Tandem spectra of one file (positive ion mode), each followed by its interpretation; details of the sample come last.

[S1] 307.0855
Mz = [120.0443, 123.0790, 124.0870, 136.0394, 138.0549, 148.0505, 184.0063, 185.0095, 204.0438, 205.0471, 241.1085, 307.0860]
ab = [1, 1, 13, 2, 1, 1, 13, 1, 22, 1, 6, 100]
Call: [M+H]+ of C13H14N4O3S, probably Cc1cc(C)nc(NS(=O)(=O)c2ccc(NC=O)cc2)n1. Estimated probability 0.72. RT = 129 s.
Chance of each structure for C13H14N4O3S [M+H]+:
  Cc1cc(C)nc(NS(=O)(=O)c2ccc(NC=O)cc2)n1, p=72%
  other, p=28%
Peak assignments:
  m/z 120.0443 C7H6NO+ (*c1ccc(NC=O)cc1)
  m/z 124.0870 C6H10N3+ (*Nc1nc(C)cc(C)n1)
  m/z 136.0394 C7H6NO2+ loss of C6H9N3OS
  m/z 184.0063 C7H6NO3S+ (*S(=O)(=O)c1ccc(NC=O)cc1)
  m/z 204.0438 C6H10N3O3S+ loss of C7H5N
  m/z 241.1085 C13H13N4O+ loss of H2O2S
  m/z 307.0860 precursor

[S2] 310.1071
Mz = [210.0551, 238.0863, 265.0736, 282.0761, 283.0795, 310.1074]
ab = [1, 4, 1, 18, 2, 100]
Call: Ion C18H16NO4+, likely [M+H]+ of C18H15NO4; structure open. Estimated probability 0.81. RT = 137 s.
Chance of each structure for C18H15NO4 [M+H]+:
  ethyl 4-(1,3-dioxo-4H-isoquinolin-2-yl)benzoate, CCOC(=O)c1ccc(N2C(=O)Cc3ccccc3C2=O)cc1, p=12%
  other, p=88%
Peak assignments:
  m/z 238.0863 C15H12NO2+ loss of C3H4O2
  m/z 282.0761 C16H12NO4+ loss of C2H4
  m/z 310.1074 precursor

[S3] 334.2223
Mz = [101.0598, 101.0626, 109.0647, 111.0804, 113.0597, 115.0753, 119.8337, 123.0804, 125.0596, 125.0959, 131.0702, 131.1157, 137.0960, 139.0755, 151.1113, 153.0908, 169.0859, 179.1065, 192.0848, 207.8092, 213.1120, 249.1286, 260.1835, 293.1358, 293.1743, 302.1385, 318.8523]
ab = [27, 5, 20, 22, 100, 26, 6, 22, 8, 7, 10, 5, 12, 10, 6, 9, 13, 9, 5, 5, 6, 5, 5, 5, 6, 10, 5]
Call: Ion C16H32NO6+, likely [M+NH4]+ of C16H28O6; structure open. Estimated probability 0.85. RT = 246 s.
Peak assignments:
  m/z 101.0598 C5H9O2+
  m/z 109.0647 C7H9O+
  m/z 111.0804 C7H11O+
  m/z 113.0597 C6H9O2+
  m/z 115.0753 C6H11O2+
  m/z 123.0804 C8H11O+
  m/z 125.0596 C7H9O2+
  m/z 125.0959 C8H13O+
  m/z 131.0702 C6H11O3+
  m/z 137.0960 C9H13O+ loss of C7H19NO5
  m/z 139.0755 C8H11O2+ loss of C8H21NO4
  m/z 151.1113 C10H15O+ loss of C6H17NO5
  m/z 153.0908 C9H13O2+ loss of C7H19NO4
  m/z 169.0859 C9H13O3+ loss of C7H19NO3
  m/z 179.1065 C11H15O2+ loss of C5H17NO4

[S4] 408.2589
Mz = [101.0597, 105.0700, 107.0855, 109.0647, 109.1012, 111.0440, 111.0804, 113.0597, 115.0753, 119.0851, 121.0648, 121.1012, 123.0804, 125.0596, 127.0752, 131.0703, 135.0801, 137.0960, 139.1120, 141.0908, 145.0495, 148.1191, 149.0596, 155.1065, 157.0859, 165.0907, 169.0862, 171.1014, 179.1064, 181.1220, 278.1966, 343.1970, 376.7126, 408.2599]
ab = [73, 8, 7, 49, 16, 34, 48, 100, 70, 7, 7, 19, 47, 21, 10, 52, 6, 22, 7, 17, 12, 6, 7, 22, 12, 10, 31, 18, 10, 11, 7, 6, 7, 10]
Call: Ion C19H38NO8+, likely [M+NH4]+ of C19H34O8; structure open. Estimated probability 0.77. RT = 288 s.
Peak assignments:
  m/z 101.0597 C5H9O2+
  m/z 105.0700 C8H9+
  m/z 107.0855 C8H11+
  m/z 109.0647 C7H9O+
  m/z 109.1012 C8H13+
  m/z 111.0440 C6H7O2+
  m/z 111.0804 C7H11O+
  m/z 113.0597 C6H9O2+
  m/z 115.0753 C6H11O2+
  m/z 119.0851 C9H11+
  m/z 121.0648 C8H9O+
  m/z 121.1012 C9H13+
  m/z 123.0804 C8H11O+
  m/z 125.0596 C7H9O2+
  m/z 127.0752 C7H11O2+
  m/z 131.0703 C6H11O3+
  m/z 135.0801 C9H11O+
  m/z 137.0960 C9H13O+
  m/z 139.1120 C9H15O+
  m/z 141.0908 C8H13O2+
  m/z 145.0495 C6H9O4+
  m/z 149.0596 C9H9O2+
  m/z 155.1065 C9H15O2+
  m/z 157.0859 C8H13O3+
  m/z 165.0907 C10H13O2+
  m/z 169.0862 C9H13O3+
  m/z 171.1014 C9H15O3+
  m/z 179.1064 C11H15O2+
  m/z 181.1220 C11H17O2+
  m/z 278.1966 C13H28NO5+ loss of C6H10O3
  m/z 408.2599 precursor

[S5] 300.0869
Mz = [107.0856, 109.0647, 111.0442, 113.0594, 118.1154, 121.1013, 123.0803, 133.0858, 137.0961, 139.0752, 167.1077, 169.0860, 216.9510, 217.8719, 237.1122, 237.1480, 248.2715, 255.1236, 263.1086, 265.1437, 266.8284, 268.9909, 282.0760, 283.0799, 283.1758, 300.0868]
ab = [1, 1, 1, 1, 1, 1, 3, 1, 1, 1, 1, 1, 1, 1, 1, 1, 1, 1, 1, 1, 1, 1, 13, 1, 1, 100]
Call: Ion C16H14NO5+, likely [M+H]+ of C16H13NO5; structure open. Estimated probability 0.76. RT = 289 s.
Peak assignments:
  m/z 109.0647 C7H9O+ loss of C9H5NO4
  m/z 111.0442 C6H7O2+ loss of C10H7NO3
  m/z 113.0594 C6H9O2+ loss of C10H5NO3
  m/z 282.0760 C16H12NO4+ loss of H2O
  m/z 300.0868 precursor

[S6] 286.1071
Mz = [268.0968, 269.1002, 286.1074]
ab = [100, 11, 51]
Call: Tentatively Coumarin 343, O=C(O)c1cc2cc3c4c(c2oc1=O)CCCN4CCC3 or a related isomer (C16H15NO4, [M+H]+). Estimated probability 0.53. RT = 333 s.
Chance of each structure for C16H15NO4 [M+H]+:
  Coumarin 343, O=C(O)c1cc2cc3c4c(c2oc1=O)CCCN4CCC3, p=49%
  other, p=51%
Peak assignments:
  m/z 268.0968 C16H14NO3+ loss of H2O
  m/z 286.1074 precursor

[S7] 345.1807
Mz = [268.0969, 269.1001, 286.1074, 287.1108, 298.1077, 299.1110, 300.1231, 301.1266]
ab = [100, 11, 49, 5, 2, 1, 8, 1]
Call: Best ion formula, uncertain: C19H25N2O4+. Estimated probability 0.77. RT = 340 s.
Chance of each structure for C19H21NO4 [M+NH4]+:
  CCCOC(=O)c1cccc(N2C(=O)C3C4CCC(C4)C3C2=O)c1, p=12%
  CC(C)OC(=O)c1cccc(N2C(=O)C3C4CCC(C4)C3C2=O)c1, p=8%
  CC(C)OC(=O)c1cc2cc3c4c(c2oc1=O)CCCN4CCC3, p=4%
  other, p=76%
Peak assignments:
  m/z 268.0969 C16H14NO3+ loss of C3H11NO
  m/z 286.1074 C16H16NO4+ loss of C3H9N
  m/z 300.1231 C17H18NO4+ loss of C2H7N

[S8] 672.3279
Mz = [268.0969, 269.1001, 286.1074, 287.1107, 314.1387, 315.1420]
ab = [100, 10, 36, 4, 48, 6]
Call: Ranked ion formulas (unconfirmed): C38H46N3O8+, score 0.09. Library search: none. RT = 371 s

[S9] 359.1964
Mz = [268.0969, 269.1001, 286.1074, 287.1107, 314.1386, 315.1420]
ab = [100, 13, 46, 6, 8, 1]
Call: Best ion formula, uncertain: C20H27N2O4+. Some main peaks are unassigned, so the spectrum may be mixed. RT = 375 s

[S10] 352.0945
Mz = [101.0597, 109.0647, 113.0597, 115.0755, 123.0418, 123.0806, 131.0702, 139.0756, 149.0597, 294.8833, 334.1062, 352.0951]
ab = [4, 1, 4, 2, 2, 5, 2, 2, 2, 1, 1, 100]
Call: [M+K]+ of C18H19NO4, probably Coumarin 314, CCOC(=O)c1cc2cc3c4c(c2oc1=O)CCCN4CCC3. This ion alone may not settle the call. Estimated probability 0.85. RT = 376 s.
Peak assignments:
  m/z 101.0597 C5H9O2+
  m/z 109.0647 C7H9O+
  m/z 113.0597 C6H9O2+
  m/z 115.0755 C6H11O2+
  m/z 123.0806 C8H11O+
  m/z 131.0702 C6H11O3+
  m/z 139.0756 C8H11O2+
  m/z 149.0597 C9H9O2+
  m/z 352.0951 precursor

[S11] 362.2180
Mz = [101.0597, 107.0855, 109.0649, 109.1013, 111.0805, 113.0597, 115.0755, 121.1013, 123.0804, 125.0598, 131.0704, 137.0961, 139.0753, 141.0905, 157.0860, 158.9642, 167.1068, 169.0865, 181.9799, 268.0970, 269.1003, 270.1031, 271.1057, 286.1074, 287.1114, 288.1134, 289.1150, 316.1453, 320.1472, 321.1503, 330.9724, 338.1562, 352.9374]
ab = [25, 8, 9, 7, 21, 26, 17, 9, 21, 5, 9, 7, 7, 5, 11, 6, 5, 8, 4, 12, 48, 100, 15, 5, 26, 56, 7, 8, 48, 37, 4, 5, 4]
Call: Best ion formula, uncertain: C17H32NO7+. This scan alone may not settle the call. Some main peaks are unassigned, so the spectrum may be mixed. RT = 378 s

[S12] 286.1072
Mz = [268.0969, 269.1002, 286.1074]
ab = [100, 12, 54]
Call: Tentatively Coumarin 343, O=C(O)c1cc2cc3c4c(c2oc1=O)CCCN4CCC3 (C16H15NO4, [M+H]+). Estimated probability 0.50. RT = 383 s.
Chance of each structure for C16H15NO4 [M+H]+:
  Coumarin 343, O=C(O)c1cc2cc3c4c(c2oc1=O)CCCN4CCC3, p=50%
  other, p=50%
Peak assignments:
  m/z 268.0969 C16H14NO3+ loss of H2O
  m/z 286.1074 precursor

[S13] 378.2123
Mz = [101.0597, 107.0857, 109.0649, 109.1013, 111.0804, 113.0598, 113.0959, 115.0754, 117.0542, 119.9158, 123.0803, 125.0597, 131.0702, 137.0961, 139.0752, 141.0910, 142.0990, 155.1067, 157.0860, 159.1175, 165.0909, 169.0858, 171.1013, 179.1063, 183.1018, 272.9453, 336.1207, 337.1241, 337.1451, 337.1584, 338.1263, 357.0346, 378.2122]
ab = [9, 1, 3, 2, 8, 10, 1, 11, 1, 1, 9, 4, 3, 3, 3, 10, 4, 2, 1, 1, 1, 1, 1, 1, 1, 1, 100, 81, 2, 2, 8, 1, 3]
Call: By mass alone: 141.0910 C8H13O2+, 123.0803 C8H11O+, 115.0754 C6H11O2+, 113.0598 C6H9O2+, 111.0804 C7H11O+, 101.0597 C5H9O2+. No confident formula. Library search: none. RT = 385 s

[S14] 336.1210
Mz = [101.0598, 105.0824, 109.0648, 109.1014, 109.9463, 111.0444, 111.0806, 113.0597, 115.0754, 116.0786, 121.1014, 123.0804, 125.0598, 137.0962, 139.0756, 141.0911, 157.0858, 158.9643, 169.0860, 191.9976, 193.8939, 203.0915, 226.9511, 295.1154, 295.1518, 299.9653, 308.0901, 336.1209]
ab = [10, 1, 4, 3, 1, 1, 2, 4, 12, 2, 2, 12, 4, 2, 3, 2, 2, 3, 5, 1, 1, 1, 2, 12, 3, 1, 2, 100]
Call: [M+Na]+ of C18H19NO4, probably Coumarin 314, CCOC(=O)c1cc2cc3c4c(c2oc1=O)CCCN4CCC3. This ion alone may not settle the call. Estimated probability 0.89. RT = 390 s.
Peak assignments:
  m/z 101.0598 C5H9O2+
  m/z 109.0648 C7H9O+
  m/z 109.1014 C8H13+
  m/z 111.0444 C6H7O2+
  m/z 111.0806 C7H11O+
  m/z 113.0597 C6H9O2+
  m/z 115.0754 C6H11O2+
  m/z 121.1014 C9H13+
  m/z 123.0804 C8H11O+
  m/z 125.0598 C7H9O2+
  m/z 137.0962 C9H13O+ loss of C9H6NNaO3
  m/z 139.0756 C8H11O2+ loss of C10H8NNaO2
  m/z 141.0911 C8H13O2+ loss of C10H6NNaO2
  m/z 157.0858 C8H13O3+ loss of C10H6NNaO
  m/z 169.0860 C9H13O3+ loss of C9H6NNaO
  m/z 203.0915 C10H14NNaO2+•
  m/z 308.0901 C16H15NNaO4+ loss of C2H4
  m/z 336.1209 precursor

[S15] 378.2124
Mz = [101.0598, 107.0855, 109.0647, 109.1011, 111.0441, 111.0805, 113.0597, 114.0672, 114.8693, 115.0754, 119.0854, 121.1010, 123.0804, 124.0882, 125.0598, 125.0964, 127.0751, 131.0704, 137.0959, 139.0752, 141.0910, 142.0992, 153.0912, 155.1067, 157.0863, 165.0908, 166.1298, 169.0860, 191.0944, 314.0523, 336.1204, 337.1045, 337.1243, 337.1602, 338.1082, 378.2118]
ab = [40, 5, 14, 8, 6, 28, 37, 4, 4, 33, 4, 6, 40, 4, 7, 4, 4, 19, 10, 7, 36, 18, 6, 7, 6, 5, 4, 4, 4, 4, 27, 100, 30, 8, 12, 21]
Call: By mass alone: 157.0863 C8H13O3+, 155.1067 C9H15O2+, 141.0910 C8H13O2+, 137.0959 C9H13O+, 131.0704 C6H11O3+, 125.0598 C7H9O2+, 123.0804 C8H11O+, 121.1010 C9H13+, 115.0754 C6H11O2+, 113.0597 C6H9O2+, 111.0805 C7H11O+, 111.0441 C6H7O2+, 109.1011 C8H13+, 109.0647 C7H9O+, 107.0855 C8H11+, 101.0598 C5H9O2+. No confident formula. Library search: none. RT = 410 s

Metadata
Acquired on: Q Exactive
Study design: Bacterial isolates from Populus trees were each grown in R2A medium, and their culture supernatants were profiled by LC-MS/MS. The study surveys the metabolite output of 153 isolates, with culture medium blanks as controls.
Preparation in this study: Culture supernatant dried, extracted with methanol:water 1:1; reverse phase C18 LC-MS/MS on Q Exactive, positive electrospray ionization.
Run type: pooled QC
Method: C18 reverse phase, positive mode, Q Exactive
Study: Populus trees 153 microbial isolates
